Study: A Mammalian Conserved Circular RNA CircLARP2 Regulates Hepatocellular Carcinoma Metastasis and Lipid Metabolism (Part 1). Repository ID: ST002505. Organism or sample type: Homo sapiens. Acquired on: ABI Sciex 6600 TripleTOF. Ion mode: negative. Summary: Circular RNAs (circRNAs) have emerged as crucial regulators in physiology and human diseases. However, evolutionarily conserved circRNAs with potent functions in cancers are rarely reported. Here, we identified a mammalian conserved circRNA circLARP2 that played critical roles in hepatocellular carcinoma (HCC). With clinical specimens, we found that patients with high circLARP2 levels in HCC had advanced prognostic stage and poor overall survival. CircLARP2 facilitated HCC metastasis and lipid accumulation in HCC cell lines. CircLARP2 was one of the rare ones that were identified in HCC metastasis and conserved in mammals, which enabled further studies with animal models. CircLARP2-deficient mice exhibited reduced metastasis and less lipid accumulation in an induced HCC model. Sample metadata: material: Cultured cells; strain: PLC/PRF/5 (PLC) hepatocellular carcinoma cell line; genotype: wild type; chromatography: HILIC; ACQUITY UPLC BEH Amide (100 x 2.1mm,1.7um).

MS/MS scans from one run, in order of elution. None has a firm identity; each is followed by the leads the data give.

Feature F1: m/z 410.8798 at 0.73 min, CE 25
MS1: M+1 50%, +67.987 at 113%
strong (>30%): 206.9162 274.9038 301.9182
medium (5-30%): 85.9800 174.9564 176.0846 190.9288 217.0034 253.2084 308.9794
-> Likely inorganic or metal-containing ion.

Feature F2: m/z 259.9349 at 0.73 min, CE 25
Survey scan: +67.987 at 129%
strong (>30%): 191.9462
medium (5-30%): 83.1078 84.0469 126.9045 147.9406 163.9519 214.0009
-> Likely inorganic or metal-containing ion.

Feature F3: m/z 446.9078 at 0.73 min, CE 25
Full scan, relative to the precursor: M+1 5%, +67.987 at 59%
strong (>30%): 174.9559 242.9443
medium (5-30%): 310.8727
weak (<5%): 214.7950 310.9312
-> Likely inorganic or metal-containing ion.

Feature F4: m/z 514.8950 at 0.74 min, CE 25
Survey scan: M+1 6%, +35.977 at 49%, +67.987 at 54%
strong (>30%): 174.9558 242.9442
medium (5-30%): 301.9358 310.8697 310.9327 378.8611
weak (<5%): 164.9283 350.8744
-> Likely inorganic or metal-containing ion.

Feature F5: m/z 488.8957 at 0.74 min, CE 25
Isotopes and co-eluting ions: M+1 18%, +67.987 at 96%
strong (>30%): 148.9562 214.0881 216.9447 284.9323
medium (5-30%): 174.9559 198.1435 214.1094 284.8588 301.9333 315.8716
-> Likely inorganic or metal-containing ion.

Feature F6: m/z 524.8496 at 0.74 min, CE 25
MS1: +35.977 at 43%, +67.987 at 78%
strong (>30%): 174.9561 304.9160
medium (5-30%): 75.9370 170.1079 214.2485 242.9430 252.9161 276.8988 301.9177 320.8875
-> Likely inorganic or metal-containing ion.

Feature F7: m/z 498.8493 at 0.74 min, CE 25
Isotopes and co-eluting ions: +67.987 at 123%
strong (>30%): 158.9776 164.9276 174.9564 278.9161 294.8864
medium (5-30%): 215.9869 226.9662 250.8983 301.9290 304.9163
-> Likely inorganic or metal-containing ion.

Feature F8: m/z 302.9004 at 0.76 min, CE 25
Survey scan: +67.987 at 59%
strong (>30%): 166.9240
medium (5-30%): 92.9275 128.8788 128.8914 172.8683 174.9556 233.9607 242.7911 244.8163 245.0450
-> Likely inorganic or metal-containing ion.

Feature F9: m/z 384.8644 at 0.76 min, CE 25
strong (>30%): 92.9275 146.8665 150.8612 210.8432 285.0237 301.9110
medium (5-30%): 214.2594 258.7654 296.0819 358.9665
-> Likely inorganic or metal-containing ion. The spectrum may be mixed.

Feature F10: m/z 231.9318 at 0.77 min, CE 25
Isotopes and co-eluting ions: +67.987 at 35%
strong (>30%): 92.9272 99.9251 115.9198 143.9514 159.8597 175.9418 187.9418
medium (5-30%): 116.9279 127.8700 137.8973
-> Likely inorganic or metal-containing ion.

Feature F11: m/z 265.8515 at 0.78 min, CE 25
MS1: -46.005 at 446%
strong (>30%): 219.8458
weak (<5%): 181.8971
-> Likely inorganic or metal-containing ion.

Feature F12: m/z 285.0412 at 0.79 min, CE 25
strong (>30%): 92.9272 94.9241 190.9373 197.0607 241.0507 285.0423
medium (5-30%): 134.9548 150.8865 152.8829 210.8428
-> Likely inorganic or metal-containing ion. The spectrum may be mixed.

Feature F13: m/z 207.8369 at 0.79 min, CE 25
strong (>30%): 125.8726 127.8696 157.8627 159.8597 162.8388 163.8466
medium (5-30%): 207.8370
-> Likely inorganic or metal-containing ion.

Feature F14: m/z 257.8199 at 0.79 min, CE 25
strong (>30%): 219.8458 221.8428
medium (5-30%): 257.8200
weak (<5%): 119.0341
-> Likely inorganic or metal-containing ion.

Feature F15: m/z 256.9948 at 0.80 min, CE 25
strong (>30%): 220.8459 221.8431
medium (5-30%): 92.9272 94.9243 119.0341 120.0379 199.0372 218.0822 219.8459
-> Likely inorganic or metal-containing ion. The spectrum may be mixed.

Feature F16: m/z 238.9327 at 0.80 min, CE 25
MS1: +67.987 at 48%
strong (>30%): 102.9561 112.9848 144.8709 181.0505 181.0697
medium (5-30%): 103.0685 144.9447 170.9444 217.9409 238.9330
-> Likely inorganic or metal-containing ion.

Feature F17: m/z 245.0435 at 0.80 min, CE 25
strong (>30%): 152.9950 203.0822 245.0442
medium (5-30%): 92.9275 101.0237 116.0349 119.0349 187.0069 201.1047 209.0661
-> Ion formula C6H14O8P-; adduct and structure open. A better scan would help confirm this.

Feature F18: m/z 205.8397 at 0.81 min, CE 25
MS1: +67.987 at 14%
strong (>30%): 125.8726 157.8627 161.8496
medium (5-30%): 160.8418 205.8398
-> Likely inorganic or metal-containing ion.

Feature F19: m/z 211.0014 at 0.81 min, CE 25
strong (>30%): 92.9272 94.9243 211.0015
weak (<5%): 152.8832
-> Likely inorganic or metal-containing ion. The spectrum may be mixed.

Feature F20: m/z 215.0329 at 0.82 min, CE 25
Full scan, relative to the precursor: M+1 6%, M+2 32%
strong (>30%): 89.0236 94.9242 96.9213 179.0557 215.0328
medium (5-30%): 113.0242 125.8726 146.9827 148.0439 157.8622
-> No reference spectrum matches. Formula: undetermined. Neutral losses: HCl to 179.0557.

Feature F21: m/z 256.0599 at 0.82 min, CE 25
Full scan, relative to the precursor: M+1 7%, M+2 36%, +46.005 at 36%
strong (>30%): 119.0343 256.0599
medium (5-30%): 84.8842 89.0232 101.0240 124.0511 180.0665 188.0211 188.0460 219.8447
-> Ion formula C8H15ClNO6-; adduct and structure open. A better scan would help confirm this.

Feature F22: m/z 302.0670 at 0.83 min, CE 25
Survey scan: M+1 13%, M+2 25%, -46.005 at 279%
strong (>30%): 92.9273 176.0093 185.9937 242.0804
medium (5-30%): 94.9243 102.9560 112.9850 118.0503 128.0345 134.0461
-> Ion formula C9H17ClNO8-; adduct and structure open. This ion alone may not settle the call.

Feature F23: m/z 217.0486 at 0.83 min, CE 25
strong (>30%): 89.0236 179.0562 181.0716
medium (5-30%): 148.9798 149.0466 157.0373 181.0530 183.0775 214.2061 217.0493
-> Tentatively Mannitol, OCC(O)C(O)C(O)C(O)CO or a related isomer (C6H14O6, [M+Cl]-). The spectrum may be mixed.

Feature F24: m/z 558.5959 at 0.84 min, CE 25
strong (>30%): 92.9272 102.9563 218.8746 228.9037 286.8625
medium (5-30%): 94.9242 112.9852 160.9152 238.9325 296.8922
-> Likely inorganic or metal-containing ion.

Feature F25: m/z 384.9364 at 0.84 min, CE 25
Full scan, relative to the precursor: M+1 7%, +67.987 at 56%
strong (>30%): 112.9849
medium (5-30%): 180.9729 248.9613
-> Likely salt cluster ion: C6O6F9Na2-.

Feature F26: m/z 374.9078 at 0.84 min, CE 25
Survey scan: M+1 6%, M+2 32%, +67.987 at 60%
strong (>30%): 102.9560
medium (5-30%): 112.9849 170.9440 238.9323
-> Likely salt cluster ion: C5H5O10ClNa5-.

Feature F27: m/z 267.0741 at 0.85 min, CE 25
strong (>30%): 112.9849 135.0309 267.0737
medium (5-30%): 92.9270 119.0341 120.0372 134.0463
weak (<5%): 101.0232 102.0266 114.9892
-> Tentatively Inosine, O=c1nc[nH]c2c1ncn2C1OC(CO)C(O)C1O (C10H12N4O5, [M-H]-). The call may need more than this one scan. The spectrum may be mixed.
Candidates for C10H12N4O5 [M-H]-, with the chance of each: Inosine, O=c1nc[nH]c2c1ncn2C1OC(CO)C(O)C1O (57%); none of these (43%)
Fragment ions: m/z 267.0737 C10H11N4O5- precursor; m/z 134.0463 C4H8NO4-

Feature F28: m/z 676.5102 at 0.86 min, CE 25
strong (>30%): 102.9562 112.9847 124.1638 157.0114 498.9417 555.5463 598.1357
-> Likely inorganic or metal-containing ion.

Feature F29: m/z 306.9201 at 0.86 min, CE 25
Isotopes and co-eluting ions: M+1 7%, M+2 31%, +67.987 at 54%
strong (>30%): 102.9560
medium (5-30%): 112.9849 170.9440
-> Likely inorganic or metal-containing ion.

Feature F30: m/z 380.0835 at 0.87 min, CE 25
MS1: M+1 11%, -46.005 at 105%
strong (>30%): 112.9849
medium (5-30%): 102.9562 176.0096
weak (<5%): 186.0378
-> Best ion formula, uncertain: C12H15N5NaO8-. This ion alone may not settle the call.

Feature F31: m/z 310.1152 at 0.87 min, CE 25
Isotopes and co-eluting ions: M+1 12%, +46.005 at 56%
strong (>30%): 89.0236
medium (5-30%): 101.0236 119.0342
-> Best ion formula, uncertain: C11H20NO9-.

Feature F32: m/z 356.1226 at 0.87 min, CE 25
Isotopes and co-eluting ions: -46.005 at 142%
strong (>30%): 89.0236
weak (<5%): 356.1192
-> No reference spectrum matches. Formula: undetermined.

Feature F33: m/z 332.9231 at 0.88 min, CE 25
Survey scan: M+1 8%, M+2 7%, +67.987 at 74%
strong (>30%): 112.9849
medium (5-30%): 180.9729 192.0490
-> Likely inorganic or metal-containing ion.

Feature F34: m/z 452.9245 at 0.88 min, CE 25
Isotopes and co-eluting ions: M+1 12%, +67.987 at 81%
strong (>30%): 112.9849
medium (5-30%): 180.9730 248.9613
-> Likely inorganic or metal-containing ion.
